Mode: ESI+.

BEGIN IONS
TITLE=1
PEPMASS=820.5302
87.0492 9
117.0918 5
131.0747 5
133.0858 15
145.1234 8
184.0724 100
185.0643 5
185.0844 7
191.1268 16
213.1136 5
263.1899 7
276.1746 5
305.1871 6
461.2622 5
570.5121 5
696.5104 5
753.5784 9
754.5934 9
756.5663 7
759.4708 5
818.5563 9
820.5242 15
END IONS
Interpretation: Small ions: 145.1234 C8H17O2+, 117.0918 C6H13O2+. It comes off at 595 s.

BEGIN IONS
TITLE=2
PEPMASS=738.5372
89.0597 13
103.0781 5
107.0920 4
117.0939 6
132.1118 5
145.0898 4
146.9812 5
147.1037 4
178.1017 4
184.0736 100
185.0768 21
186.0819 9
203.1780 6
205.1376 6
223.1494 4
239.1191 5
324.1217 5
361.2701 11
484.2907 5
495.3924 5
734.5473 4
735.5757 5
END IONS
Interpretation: C42H77NO7P+; most likely C42H76NO7P as [M+H]+. No structure assigned. Likely class: Glycerophospholipids. Confidence 0.79. It comes off at 531 s.
Annotated peaks: 223.1494 C17H19+

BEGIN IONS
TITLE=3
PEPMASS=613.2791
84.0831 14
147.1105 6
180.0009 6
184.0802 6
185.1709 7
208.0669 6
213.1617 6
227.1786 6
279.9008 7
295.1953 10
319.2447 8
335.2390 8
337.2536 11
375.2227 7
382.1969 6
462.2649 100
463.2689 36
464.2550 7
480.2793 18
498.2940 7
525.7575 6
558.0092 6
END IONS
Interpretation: Ion formula probably C26H49N2O10S2+. Confidence 0.62. It comes off at 266 s.
Annotated peaks: 498.2940 C23H48NO6S2+ loss of C3HNO4 | 375.2227 C19H35O5S+ | 295.1953 C14H31O4S+ | 227.1786 C17H23+ | 213.1617 C11H21N2O2+
Candidates for C26H45NO10S2 [M+NH4]+, with the chance of each: 3-Sulfocholyltaurine, CC(CCC(=O)NCCS(=O)(=O)O)C1CCC2C3C(O)CC4CC(OS(=O)(=O)O)CCC4(C)C3CC(O)C12C: 0.31 | CC(CCC(=O)NCCS(=O)(=O)O)C1CCC2C3C(OS(=O)(=O)O)CC4CC(O)CCC4(C)C3CC(O)C12C: 0.07 | other: 0.62

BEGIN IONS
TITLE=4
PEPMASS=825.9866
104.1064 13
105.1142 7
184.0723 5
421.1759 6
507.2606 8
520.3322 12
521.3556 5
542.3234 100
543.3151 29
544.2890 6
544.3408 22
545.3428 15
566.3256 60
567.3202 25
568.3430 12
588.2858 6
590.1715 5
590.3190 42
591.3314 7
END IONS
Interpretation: Small ions: 105.1142 C3H13N4+, 104.1064 C5H14NO+. It comes off at 386 s.

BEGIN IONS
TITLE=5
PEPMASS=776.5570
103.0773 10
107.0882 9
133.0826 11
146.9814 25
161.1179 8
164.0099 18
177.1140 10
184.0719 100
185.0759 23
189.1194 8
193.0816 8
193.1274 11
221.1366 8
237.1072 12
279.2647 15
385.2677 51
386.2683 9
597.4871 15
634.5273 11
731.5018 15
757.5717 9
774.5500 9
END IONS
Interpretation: Ion formula probably C45H79NO7P+. Likely class: Glycerophospholipids. Confidence 0.75. It comes off at 606 s.
Annotated peaks: 731.5018 C43H72O7P+ loss of C2H7N | 164.0099 C4H7NO4P+ | 161.1179 C8H17O3+

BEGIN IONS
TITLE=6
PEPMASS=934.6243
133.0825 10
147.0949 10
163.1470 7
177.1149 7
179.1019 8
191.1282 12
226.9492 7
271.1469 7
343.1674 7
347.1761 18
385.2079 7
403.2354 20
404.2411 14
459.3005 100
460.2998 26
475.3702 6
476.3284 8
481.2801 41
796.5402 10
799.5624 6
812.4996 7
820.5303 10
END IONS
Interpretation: Ion formula probably C56H90NO6P2+. This ion alone may not settle the call. Confidence 0.76. It comes off at 582 s.

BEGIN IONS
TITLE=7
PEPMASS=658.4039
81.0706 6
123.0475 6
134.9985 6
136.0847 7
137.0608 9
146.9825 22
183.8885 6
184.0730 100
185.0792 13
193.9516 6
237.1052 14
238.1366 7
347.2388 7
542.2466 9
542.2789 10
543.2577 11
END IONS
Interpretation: Ion formula probably C34H61NO9P+. Confidence 0.70. It comes off at 451 s.
Annotated peaks: 347.2388 C25H31O+ | 137.0608 C8H9O2+ | 81.0706 C6H9+

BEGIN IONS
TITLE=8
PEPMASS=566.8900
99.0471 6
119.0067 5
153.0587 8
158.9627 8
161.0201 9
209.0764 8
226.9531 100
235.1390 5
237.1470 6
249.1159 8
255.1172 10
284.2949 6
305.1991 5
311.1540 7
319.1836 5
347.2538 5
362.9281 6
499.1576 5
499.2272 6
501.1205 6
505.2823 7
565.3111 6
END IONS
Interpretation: Likely inorganic or metal-containing ion. A better scan would help confirm this. Confidence 0.56. It comes off at 782 s.

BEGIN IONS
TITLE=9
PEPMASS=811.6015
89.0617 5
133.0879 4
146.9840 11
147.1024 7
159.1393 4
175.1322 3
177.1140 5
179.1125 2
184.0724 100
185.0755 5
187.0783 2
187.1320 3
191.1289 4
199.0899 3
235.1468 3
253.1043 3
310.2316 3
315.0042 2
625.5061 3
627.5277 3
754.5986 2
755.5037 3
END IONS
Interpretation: Ion formula probably C46H85NO8P+. What was isolated is the M+1 isotope of that ion. Confidence 0.61. It comes off at 598 s.

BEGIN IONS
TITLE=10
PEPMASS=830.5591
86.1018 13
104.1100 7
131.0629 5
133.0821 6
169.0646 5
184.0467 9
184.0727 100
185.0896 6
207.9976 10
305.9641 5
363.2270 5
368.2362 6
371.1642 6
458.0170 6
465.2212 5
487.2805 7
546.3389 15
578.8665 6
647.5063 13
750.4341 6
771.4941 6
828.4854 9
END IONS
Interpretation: Tentatively the lipid PC 40:8 (C48H80NO8P, [M+H]+). Confidence 0.58. It comes off at 440 s.
Annotated peaks: 771.4941 C45H72O8P+ loss of C3H9N | 546.3389 C31H49NO5P+ | 487.2805 C25H44O7P+ | 169.0646 C12H9O+

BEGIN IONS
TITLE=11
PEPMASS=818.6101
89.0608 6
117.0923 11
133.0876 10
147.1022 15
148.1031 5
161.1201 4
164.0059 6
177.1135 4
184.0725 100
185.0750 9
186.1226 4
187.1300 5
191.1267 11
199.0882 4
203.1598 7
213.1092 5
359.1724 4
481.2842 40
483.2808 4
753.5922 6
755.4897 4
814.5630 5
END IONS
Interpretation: Small ions: 117.0923 C6H13O2+, 89.0608 C4H9O2+. It comes off at 585 s.

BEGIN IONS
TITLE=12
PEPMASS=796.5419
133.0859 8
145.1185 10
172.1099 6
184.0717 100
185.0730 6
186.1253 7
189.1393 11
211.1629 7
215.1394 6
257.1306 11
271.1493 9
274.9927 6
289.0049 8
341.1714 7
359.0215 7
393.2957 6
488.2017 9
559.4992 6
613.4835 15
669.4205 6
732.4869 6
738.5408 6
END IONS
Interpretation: Ion formula probably C44H79NO9P+. It comes off at 617 s.

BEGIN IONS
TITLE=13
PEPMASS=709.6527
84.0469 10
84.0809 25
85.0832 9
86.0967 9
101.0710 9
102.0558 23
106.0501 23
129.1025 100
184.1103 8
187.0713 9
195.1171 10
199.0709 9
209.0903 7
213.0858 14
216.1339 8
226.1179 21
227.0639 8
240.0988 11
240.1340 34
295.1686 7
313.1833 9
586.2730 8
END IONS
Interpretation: Small ions: 106.0501 C3H8NO3+, 102.0558 C4H8NO2+, 101.0710 C4H9N2O+, 86.0967 C5H12N+, 84.0809 C5H10N+. It comes off at 199 s.

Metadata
Source: Mus musculus
Instrument: maXis 4G
Material: blood
Extract: methanol-water (7:3)
Treatment: glycocholic acid gavage
Title: Bile acids gavage experiment
